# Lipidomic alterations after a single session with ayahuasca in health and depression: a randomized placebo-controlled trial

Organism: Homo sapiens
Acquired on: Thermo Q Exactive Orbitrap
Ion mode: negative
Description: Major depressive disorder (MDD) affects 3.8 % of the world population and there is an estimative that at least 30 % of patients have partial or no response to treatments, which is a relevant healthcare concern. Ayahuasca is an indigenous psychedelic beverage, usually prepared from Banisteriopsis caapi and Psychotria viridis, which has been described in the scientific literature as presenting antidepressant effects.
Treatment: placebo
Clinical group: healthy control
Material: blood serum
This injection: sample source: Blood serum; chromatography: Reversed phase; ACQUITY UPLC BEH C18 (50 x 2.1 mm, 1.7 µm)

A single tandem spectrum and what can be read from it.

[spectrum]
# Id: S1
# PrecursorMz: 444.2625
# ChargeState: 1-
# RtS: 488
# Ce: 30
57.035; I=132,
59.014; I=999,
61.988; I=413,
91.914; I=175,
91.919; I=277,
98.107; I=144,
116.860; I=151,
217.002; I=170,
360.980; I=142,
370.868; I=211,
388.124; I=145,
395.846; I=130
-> By mass alone: 59.014 C2H3O2-, 57.035 C3H5O-. No confident formula. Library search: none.
